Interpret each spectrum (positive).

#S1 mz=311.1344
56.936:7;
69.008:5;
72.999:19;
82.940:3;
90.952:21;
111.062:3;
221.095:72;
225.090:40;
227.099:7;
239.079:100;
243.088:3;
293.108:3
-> Reads as siloxane background ion. This scan alone may not settle the call. Observed at 5.3 min.

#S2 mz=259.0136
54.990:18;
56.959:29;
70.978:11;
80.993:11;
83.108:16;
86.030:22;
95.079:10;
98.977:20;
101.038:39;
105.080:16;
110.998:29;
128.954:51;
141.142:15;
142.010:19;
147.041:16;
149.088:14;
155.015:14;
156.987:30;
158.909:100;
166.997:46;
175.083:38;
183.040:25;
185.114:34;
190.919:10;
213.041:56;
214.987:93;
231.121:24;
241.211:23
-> No confident match or formula. Observed at 5.3 min.

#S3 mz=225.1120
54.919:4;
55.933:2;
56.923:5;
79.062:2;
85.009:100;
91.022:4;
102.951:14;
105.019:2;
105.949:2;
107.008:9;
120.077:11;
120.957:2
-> The ion is C12H17O4+. This scan alone may not settle the call. Some main peaks are unassigned, so the spectrum may be mixed. Observed at 5.3 min.

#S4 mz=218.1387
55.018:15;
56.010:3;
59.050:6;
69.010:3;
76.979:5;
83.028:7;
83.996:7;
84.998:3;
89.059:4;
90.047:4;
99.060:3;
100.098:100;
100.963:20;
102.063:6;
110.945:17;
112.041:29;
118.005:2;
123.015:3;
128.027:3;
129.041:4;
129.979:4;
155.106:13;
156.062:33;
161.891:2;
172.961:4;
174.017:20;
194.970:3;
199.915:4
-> Best ion formula, uncertain: C10H20NO4+. Observed at 5.3 min.

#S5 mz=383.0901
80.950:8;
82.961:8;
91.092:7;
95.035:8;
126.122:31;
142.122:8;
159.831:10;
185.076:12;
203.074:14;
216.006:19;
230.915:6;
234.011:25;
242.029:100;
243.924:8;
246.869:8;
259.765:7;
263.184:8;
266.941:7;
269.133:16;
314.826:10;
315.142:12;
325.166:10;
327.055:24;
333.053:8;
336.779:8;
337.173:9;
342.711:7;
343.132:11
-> Unknown. Observed at 5.3 min.

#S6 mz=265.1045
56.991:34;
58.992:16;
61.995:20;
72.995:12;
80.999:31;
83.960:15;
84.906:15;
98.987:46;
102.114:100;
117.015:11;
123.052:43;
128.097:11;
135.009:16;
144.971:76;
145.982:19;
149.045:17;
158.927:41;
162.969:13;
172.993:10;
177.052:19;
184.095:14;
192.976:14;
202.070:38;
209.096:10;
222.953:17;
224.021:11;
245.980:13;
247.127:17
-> Unassigned. Observed at 5.3 min.

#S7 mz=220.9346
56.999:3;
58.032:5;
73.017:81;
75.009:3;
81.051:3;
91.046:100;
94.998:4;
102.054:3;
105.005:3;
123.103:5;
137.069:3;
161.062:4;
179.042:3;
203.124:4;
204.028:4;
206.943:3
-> Reads as siloxane background ion. This scan alone may not settle the call. Observed at 5.3 min.

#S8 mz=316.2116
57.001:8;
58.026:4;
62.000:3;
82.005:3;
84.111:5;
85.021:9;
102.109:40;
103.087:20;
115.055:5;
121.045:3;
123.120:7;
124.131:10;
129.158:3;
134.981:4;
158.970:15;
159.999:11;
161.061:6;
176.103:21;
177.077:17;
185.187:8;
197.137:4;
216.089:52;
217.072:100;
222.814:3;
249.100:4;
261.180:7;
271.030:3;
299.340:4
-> Best ion formula, uncertain: C16H30NO5+. This scan alone may not settle the call. Some main peaks are unassigned, so the spectrum may be mixed. Observed at 5.3 min.

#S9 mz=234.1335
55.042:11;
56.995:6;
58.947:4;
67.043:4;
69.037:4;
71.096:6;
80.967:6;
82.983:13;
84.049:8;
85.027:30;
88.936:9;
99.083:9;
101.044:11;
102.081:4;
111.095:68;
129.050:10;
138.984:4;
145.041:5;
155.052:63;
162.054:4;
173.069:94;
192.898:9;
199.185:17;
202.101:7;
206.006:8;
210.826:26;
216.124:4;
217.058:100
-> Best ion formula, uncertain: C10H20NO5+. Some main peaks are unassigned, so the spectrum may be mixed. Observed at 5.3 min.

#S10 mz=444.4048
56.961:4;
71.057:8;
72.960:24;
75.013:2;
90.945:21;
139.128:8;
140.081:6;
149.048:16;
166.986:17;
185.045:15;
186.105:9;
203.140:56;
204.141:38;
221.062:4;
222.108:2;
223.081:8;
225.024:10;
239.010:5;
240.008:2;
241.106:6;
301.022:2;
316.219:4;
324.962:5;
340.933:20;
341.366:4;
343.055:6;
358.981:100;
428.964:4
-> The ion is C26H54NO4+. This scan alone may not settle the call. Some main peaks are unassigned, so the spectrum may be mixed. Observed at 5.3 min.

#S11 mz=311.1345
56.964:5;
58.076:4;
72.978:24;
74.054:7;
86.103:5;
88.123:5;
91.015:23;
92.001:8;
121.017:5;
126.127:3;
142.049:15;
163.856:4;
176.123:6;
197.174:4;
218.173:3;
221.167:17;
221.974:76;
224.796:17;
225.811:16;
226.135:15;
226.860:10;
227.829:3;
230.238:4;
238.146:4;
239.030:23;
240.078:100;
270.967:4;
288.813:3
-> Reads as siloxane background ion. This scan alone may not settle the call. Observed at 5.3 min.

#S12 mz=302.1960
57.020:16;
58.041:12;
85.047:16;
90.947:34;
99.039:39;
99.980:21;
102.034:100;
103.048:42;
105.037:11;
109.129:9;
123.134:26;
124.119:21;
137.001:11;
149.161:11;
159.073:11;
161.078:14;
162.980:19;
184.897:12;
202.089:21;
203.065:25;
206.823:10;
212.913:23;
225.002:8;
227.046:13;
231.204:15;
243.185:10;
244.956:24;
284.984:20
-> Best ion formula, uncertain: C15H28NO5+. Some main peaks are unassigned, so the spectrum may be mixed. Observed at 5.3 min.

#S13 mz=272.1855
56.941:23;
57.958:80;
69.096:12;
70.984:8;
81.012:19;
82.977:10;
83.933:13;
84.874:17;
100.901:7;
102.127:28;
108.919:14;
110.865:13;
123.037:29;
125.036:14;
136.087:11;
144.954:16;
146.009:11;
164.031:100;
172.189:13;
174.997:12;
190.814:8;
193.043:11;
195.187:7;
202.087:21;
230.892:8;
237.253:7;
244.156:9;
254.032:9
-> Best ion formula, uncertain: C14H26NO4+. Some main peaks are unassigned, so the spectrum may be mixed. Observed at 5.3 min.

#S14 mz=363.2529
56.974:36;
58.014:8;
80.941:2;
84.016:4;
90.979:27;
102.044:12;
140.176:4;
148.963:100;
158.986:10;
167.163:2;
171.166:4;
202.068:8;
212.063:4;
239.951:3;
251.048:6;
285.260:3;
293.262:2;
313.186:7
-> Best ion formula, uncertain: C22H35O4+. Some main peaks are unassigned, so the spectrum may be mixed. Observed at 5.4 min.

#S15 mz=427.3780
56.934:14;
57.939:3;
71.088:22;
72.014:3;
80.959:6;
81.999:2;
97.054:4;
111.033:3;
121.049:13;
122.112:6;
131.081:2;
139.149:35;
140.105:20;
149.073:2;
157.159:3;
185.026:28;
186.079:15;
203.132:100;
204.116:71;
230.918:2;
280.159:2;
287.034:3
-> The ion is C26H51O4+. This scan alone may not settle the call. Some main peaks are unassigned, so the spectrum may be mixed. Observed at 5.4 min.

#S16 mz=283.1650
54.901:15;
55.998:3;
56.935:3;
69.049:3;
81.096:4;
84.011:6;
88.017:44;
89.094:22;
102.035:3;
123.124:3;
132.958:2;
142.044:100;
143.107:98 <C8H15O2+>;
145.001:2;
164.031:7
-> Best ion formula, uncertain: C14H23N2O4+. This scan alone may not settle the call. Observed at 5.4 min.
Structure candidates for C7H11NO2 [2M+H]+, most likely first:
1-morpholin-4-ylprop-2-en-1-one, C=CC(=O)N1CCOCC1: 24%
something else: 76%

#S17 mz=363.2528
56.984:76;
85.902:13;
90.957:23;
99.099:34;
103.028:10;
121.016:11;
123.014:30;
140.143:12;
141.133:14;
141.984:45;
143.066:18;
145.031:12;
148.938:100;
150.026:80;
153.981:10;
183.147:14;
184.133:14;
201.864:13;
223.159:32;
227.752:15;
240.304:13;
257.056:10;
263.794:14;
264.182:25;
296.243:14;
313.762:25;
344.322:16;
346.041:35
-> Best ion formula, uncertain: C22H35O4+. Some main peaks are unassigned, so the spectrum may be mixed. Observed at 5.4 min.

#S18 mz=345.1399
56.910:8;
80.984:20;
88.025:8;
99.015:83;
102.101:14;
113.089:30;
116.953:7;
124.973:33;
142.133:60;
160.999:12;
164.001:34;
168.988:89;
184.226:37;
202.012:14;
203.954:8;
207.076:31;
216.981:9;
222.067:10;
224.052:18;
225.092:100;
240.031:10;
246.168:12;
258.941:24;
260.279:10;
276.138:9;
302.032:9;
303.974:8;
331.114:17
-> Not annotated. Observed at 5.4 min.

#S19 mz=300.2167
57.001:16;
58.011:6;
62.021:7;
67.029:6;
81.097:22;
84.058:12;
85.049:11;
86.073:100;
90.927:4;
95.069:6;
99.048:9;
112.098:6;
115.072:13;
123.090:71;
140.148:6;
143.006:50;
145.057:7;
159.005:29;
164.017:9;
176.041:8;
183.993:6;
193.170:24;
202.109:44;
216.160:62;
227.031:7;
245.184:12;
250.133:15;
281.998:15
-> Best ion formula, uncertain: C16H30NO4+. This scan alone may not settle the call. Observed at 5.4 min.

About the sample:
Sample origin: Homo sapiens
Mass spectrometer: Orbitrap Eclipse
Sample: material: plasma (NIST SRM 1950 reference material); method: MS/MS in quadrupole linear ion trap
Study: Maximizing MS/MS Acquisition for Lipidomics Using Capillary Separation and Orbitrap Tribrid Mass Spectrometer
